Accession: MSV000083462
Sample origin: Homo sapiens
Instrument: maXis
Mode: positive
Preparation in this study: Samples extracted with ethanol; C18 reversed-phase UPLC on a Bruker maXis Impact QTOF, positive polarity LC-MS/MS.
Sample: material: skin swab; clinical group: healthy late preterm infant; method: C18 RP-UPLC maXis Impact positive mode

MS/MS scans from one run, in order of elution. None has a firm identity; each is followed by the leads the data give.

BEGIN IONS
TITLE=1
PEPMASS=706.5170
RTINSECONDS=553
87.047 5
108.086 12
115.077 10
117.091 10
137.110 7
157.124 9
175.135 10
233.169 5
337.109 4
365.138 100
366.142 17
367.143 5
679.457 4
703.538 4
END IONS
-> Tentative composition C41H73NO6P+. Another ion of the same compound would help confirm this.

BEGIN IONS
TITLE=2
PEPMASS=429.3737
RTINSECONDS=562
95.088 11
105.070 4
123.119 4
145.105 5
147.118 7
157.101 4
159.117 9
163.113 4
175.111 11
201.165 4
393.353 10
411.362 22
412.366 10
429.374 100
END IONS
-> Tentatively CCC(CCC(C)C1CCC2C3C(=O)C=C4CC(O)CCC4(C)C3CCC12C)C(C)C or a related isomer (C29H48O2, [M+H]+).
Fragment ions: 105.070 C8H9+ | 123.119 C9H15+ | 147.118 C11H15+ | 157.101 C12H13+ | 159.117 C12H15+ | 163.113 C11H15O+ | 175.111 C12H15O+ | 201.165 C15H21+ | 393.353 C29H45+ (loss of 2 H2O) | 411.362 C29H47O+ (loss of H2O) | 429.374 C29H49O2+ (precursor)
Chance of each structure for C29H48O2 [M+H]+: CCC(CCC(C)C1CCC2C3C(=O)C=C4CC(O)CCC4(C)C3CCC12C)C(C)C 24% | 6alpha-hydroxystigmast-4-en-3-one, CCC(CCC(C)C1CCC2C3CC(O)C4=CC(=O)CCC4(C)C3CCC12C)C(C)C 10% | CCC(CCC(C)C1CCC2C3C(C=O)=C4CC(O)CCC4(C)C3CCC12C)C(C)C 5% | none of these 61%

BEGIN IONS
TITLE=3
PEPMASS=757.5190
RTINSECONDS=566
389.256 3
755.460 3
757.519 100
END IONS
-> Tentative composition C42H75N2NaO6P+. Another ion of the same compound would help confirm this.
